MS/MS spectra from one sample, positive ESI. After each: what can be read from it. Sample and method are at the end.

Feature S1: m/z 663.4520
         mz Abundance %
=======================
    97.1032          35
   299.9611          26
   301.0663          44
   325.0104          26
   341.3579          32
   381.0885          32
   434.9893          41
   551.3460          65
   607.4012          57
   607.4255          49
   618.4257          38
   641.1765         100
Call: Best ion formula, uncertain: C42H64O4P+. A better scan would help confirm this. Observed at 983 s.

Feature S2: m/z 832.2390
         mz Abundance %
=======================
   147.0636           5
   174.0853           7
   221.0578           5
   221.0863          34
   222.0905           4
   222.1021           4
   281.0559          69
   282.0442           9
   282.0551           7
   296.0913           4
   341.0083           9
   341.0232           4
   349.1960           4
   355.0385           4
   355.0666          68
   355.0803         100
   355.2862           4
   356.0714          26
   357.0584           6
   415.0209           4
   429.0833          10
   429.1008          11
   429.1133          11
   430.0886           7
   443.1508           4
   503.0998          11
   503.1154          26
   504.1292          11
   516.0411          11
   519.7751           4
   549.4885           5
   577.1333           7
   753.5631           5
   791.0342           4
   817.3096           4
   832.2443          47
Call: Reads as siloxane background ion. A better scan would help confirm this. Estimated probability 0.93. Observed at 972 s.

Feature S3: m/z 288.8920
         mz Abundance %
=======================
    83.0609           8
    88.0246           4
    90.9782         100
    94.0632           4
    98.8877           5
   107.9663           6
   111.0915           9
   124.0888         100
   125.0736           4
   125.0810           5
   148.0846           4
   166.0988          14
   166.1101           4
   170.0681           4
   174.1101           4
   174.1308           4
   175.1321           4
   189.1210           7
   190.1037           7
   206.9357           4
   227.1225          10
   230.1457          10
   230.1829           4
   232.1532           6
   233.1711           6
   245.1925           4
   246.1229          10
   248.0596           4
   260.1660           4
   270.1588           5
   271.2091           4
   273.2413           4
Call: Reads as inorganic or metal-containing ion. A better scan would help confirm this. Estimated probability 0.78. Observed at 993 s.

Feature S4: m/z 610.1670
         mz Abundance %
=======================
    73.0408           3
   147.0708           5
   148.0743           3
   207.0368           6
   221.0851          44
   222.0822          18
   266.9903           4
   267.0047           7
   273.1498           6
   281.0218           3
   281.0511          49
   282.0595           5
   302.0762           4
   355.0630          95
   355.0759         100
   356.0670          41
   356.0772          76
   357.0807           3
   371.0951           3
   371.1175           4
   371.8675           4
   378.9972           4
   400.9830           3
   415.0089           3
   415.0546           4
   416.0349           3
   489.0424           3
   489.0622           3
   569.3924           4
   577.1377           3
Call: Reads as siloxane background ion. A better scan would help confirm this. Estimated probability 0.88. Observed at 957 s.

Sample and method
Source given for the study: cover crops
Preparation in this study: Root exudates analyzed by UPLC coupled to Xevo G2-XS Q-TOF mass spectrometer in fast DDA mode.
Material: root exudate
Title: CoverCrop RootExudates LCMS/MS DDA
Accession: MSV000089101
